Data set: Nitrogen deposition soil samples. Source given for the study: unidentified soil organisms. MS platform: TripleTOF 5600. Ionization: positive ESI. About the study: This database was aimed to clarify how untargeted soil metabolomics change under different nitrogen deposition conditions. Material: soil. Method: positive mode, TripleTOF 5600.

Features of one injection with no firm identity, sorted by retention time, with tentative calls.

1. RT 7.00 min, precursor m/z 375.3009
peakList = {80.051: (999, "C5H6N+"), 81.072: 50, 127.112: (75, "C8H15O+"), 279.236: 146, 296.257: (168, "C18H34NO2+ (C5H5N lost)")}
Assignment: C23H39N2O2+; most likely C23H38N2O2 as [M+H]+. No structure assigned. Estimated probability 0.79.

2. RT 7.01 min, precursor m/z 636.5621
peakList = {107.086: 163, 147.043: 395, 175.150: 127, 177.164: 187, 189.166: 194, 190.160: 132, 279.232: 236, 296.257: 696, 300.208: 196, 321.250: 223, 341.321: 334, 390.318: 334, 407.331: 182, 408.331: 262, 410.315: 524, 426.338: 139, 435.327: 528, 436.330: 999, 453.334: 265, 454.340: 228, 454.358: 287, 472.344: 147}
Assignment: Low-mass fragments fit 107.086 C8H11+.

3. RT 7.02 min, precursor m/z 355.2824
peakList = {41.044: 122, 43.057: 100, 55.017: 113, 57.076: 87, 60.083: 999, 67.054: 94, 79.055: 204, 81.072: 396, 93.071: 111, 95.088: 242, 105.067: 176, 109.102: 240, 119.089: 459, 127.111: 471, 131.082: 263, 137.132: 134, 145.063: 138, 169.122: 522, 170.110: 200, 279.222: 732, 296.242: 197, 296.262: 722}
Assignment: Ion formula probably C21H39O4+. This scan alone may not settle the call. Some main peaks are unassigned, so the spectrum may be mixed.

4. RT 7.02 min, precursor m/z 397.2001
peakList = {91.056: (214, "C7H7+"), 100.115: 218, 101.025: (144, "C4H5O3+"), 102.127: 207, 105.071: (154, "C8H9+"), 107.087: (647, "C8H11+"), 111.042: 86, 119.086: (999, "C9H11+"), 129.057: 109, 131.088: 94, 133.066: (401, "C9H9O+"), 133.104: 150, 135.081: (783, "C9H11O+"), 145.098: 189, 149.096: (92, "C10H13O+"), 171.118: (107, "C13H15+"), 173.097: (72, "C12H13O+"), 207.104: (374, "C12H15O3+"), 217.127: 101, 263.137: 332, 333.201: 75, 334.202: 387}
Assignment: Ion formula probably C24H29O5+. Estimated probability 0.74.

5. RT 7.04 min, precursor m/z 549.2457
peakList = {105.074: 44, 137.060: (304, "C8H9O2+"), 161.060: (309, "C10H9O2+"), 184.056: 87, 199.077: (161, "C13H11O2+"), 203.089: (53, "C7H16NaO5+"), 231.083: 52, 248.082: 80, 259.079: (217, "C9H16NaO7+"), 260.081: 51, 263.108: (189, "C18H15O2+"), 276.083: 101, 291.102: 999, 292.120: 55, 323.129: 845, 345.111: (280, "C20H18NaO4+"), 425.195: 77, 447.181: 302, 549.241: 186}
Assignment: Likely COc1cc(C2Oc3c(OC)cc(C=CCOC(=O)CC(C)C)cc3C2COC(=O)CC(C)C)ccc1O (C30H38O8, [M+Na]+). Estimated probability 0.74.
Candidates for C30H38O8 [M+Na]+, with the chance of each: 0.74 COc1cc(C2Oc3c(OC)cc(C=CCOC(=O)CC(C)C)cc3C2COC(=O)CC(C)C)ccc1O; 0.26 not listed

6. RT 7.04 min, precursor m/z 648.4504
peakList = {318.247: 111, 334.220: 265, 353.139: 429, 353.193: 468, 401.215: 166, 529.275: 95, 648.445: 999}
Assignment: Tentative formulas, best first: C37H62NO8+ (score 0.11, explains 89%).

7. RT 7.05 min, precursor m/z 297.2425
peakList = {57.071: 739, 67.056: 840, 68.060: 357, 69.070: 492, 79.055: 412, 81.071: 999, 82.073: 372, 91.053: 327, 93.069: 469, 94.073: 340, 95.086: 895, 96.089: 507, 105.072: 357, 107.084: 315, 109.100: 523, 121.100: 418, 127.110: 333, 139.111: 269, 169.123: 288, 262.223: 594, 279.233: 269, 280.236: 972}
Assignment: Composition C18H33O3+; not identified further.

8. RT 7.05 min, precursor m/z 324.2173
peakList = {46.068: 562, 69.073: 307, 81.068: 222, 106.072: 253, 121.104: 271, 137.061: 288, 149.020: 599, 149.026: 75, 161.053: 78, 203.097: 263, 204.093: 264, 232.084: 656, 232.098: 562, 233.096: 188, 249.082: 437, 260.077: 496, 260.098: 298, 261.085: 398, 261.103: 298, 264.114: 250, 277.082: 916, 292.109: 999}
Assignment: Ion formula probably C18H30NO4+. This scan alone may not settle the call. Some main peaks are unassigned, so the spectrum may be mixed.

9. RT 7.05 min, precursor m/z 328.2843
peakList = {55.055: (108, "C4H7+"), 60.045: (214, "C2H6NO+"), 73.030: (139, "C3H5O2+"), 74.062: (999, "C3H8NO+"), 79.059: 144, 81.071: (247, "C6H9+"), 89.063: 214, 91.058: 217, 93.071: (172, "C7H9+"), 94.073: 126, 95.084: 221, 125.096: (272, "C8H13O+"), 133.106: 224, 147.116: (157, "C11H15+"), 149.133: (238, "C11H17+"), 151.112: (199, "C10H15O+"), 165.085: 167, 177.113: 173, 191.149: 224, 280.271: 109, 283.172: 245, 311.178: 286}
Assignment: Ion formula probably C19H38NO3+. Estimated probability 0.84.

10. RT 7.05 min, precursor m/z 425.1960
peakList = {133.066: (54, "C9H9O+"), 137.060: (616, "C8H9O2+"), 161.060: (346, "C10H9O2+"), 199.077: (202, "C13H11O2+"), 202.079: 64, 203.086: (147, "C16H11+"), 219.081: (59, "C16H11O+"), 220.091: 67, 231.080: (328, "C17H11O+"), 232.090: 91, 248.082: 182, 259.076: 308, 260.083: 282, 261.098: 46, 263.108: (197, "C18H15O2+"), 276.080: 182, 277.086: 48, 291.103: (999, "C19H15O3+"), 292.106: 58, 308.103: 44, 323.127: (344, "C20H19O4+"), 393.168: (49, "C24H25O5+ (CH4O lost)")}
Assignment: C25H29O6+; most likely C25H28O6 as [M+H]+. No structure assigned. Estimated probability 0.75.
Candidates for C25H30O7 [M+H-H2O]+, with the chance of each: 0.11 COc1cc(C2Oc3c(OC)cc(C=CCO)cc3C2COC(=O)CC(C)C)ccc1O (in silico); 0.89 not listed

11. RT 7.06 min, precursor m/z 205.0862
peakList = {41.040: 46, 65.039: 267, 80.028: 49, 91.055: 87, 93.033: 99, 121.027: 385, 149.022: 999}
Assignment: Composition C12H13O3+; not identified further. Some main peaks are unassigned, so the spectrum may be mixed.

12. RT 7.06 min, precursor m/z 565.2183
peakList = {93.069: (51, "C7H9+"), 109.067: 74, 149.023: (215, "C8H5O3+"), 150.028: 205, 161.057: 134, 191.180: (49, "C14H23+"), 206.090: 101, 251.191: 56, 251.205: 126, 252.210: 294, 268.111: 87, 269.217: 550, 270.218: 261, 279.154: (177, "C18H24K+"), 279.248: 118, 291.100: (241, "C14H20KO4+"), 296.253: 212, 297.261: (91, "C22H33+"), 323.132: (301, "C20H19O4+"), 361.104: (301, "C17H22KO6+"), 547.314: 371, 565.218: (999, "precursor")}
Assignment: C30H38KO8+; most likely C30H38O8 as [M+K]+. No structure assigned. Another ion of the same compound would help confirm this. Estimated probability 0.93.

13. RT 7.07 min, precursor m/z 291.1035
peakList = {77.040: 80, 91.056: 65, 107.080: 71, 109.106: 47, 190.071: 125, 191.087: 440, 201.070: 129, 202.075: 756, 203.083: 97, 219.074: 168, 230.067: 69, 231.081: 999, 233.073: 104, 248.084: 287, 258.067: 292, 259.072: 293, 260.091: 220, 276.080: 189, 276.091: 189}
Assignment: Losses from the precursor: C2H4O2 to 231.081. Low-mass fragments fit 77.040 C6H5+.

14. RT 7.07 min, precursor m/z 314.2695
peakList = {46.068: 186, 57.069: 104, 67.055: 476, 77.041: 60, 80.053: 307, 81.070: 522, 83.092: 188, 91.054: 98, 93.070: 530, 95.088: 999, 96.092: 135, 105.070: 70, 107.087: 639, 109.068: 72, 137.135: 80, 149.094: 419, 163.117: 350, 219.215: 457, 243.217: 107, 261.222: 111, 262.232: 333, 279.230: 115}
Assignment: Composition C18H36NO3+; not identified further. Some main peaks are unassigned, so the spectrum may be mixed.

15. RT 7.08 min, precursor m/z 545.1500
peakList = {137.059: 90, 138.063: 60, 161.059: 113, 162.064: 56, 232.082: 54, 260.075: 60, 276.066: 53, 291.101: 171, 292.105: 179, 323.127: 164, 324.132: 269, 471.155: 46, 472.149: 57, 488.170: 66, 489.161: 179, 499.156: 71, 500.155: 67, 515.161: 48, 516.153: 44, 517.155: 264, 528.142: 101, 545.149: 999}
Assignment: Tentative formulas, best first: C28H25N4O6S+ (score 0.27, explains 91%). Losses from the precursor: CO to 517.155.

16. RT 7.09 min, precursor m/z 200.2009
peakList = {41.042: 196, 43.058: 199, 44.016: 40, 55.057: 43, 57.036: 43, 57.071: (191, "C4H9+"), 69.071: (53, "C5H9+"), 71.050: (47, "C4H7O+"), 71.085: (44, "C5H11+"), 74.061: (78, "C3H8NO+"), 77.037: 26, 81.070: (25, "C6H9+"), 83.086: (21, "C6H11+"), 86.060: (27, "C4H8NO+"), 88.076: (329, "C4H10NO+"), 95.086: (21, "C7H11+"), 100.077: (20, "C5H10NO+"), 102.091: (217, "C5H12NO+ (C7H14 lost)"), 116.107: (150, "C6H14NO+ (C6H12 lost)"), 130.121: 37, 158.151: 27, 200.200: (999, "precursor")}
Assignment: Tentatively Dodecanamide, CCCCCCCCCCCC(N)=O or a related isomer (C12H25NO, [M+H]+). Estimated probability 0.62.
Candidates for C12H25NO [M+H]+, with the chance of each: 0.62 Dodecanamide, CCCCCCCCCCCC(N)=O; 0.38 not listed

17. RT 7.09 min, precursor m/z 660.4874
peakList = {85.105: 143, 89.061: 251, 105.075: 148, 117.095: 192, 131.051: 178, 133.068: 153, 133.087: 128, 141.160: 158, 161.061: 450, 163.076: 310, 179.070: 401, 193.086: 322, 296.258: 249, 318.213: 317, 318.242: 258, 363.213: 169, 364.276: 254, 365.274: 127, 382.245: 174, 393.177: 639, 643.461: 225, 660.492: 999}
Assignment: Losses from the precursor: NH3 to 643.461. Low-mass fragments fit 89.061 C4H9O2+. Often a marker: 89.061 (polyethylene glycol unit); isomers are possible.

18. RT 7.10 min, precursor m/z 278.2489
peakList = {67.057: 849, 79.056: (467, "C6H7+"), 81.071: (999, "C6H9+"), 83.086: (115, "C6H11+"), 91.057: 183, 93.071: (395, "C7H9+"), 95.086: (630, "C7H11+"), 105.070: (222, "C8H9+"), 107.086: (352, "C8H11+"), 109.101: (385, "C8H13+"), 121.102: (311, "C9H13+"), 123.117: (181, "C9H15+"), 131.087: (209, "C10H11+"), 133.103: (144, "C10H13+"), 135.117: (156, "C10H15+"), 145.100: (139, "C11H13+"), 149.025: 211, 149.131: 170, 159.115: 128, 243.207: 127, 261.221: (542, "C18H29O+ (NH3 lost)"), 278.248: (207, "precursor")}
Assignment: A weak lead: FA 18:3 amide, C18H31NO, [M+H]+. Estimated probability 0.66.

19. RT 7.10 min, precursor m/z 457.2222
peakList = {79.053: 49, 91.056: (45, "C7H7+"), 103.054: (128, "C8H7+"), 105.070: (118, "C8H9+"), 131.048: (212, "C9H7O+"), 133.063: 160, 161.060: (252, "C10H9O2+"), 163.074: 200, 178.068: 42, 193.087: (999, "C11H13O3+"), 199.076: (65, "C13H11O2+"), 291.099: 67, 439.179: 44}
Assignment: Ion formula probably C26H33O7+. Estimated probability 0.83.

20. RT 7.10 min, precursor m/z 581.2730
peakList = {103.055: (43, "C8H7+"), 105.071: (34, "C8H9+"), 131.052: 50, 133.066: (79, "C9H9O+"), 161.061: (268, "C10H9O2+"), 163.077: (122, "C10H11O2+"), 193.086: (793, "C11H13O3+"), 199.077: (37, "C13H11O2+"), 291.100: 73, 317.146: 62, 323.131: 34, 382.229: 57, 393.173: (46, "C24H25O5+"), 581.273: (999, "precursor")}
Assignment: [M+Na]+ of C31H42O9; best candidate, uncertain: COc1cc(C(OC)C(COC(=O)CC(C)C)Oc2ccc(C=CCOC(=O)CC(C)C)cc2OC)ccc1O. Estimated probability 0.51.
Candidates for C31H42O9 [M+Na]+, with the chance of each: 0.51 COc1cc(C(OC)C(COC(=O)CC(C)C)Oc2ccc(C=CCOC(=O)CC(C)C)cc2OC)ccc1O; 0.49 not listed

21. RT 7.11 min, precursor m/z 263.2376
peakList = {55.057: 159, 67.055: (944, "C5H7+"), 69.072: 112, 77.040: (201, "C6H5+"), 79.055: (474, "C6H7+"), 81.070: (938, "C6H9+"), 83.087: (95, "C6H11+"), 91.054: (569, "C7H7+"), 93.071: (314, "C7H9+"), 95.085: (999, "C7H11+"), 105.070: (189, "C8H9+"), 107.084: 176, 109.101: (508, "C8H13+"), 119.086: (395, "C9H11+"), 121.102: (106, "C9H13+"), 123.116: 270, 133.100: 153, 147.116: (169, "C11H15+"), 175.150: (97, "C13H19+ (C5H12O lost)"), 203.182: 127, 245.226: (370, "C18H29+ (H2O lost)"), 263.236: (433, "precursor")}
Assignment: Ion formula probably C18H31O+. Estimated probability 0.80.

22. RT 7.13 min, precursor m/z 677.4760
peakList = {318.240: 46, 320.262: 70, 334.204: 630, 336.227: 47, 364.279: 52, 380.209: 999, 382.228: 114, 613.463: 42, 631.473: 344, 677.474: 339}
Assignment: Tentative formulas, best first: C38H65N2O8+ (score 0.29, explains 94%). Losses from the precursor: CH2O2 to 631.473.
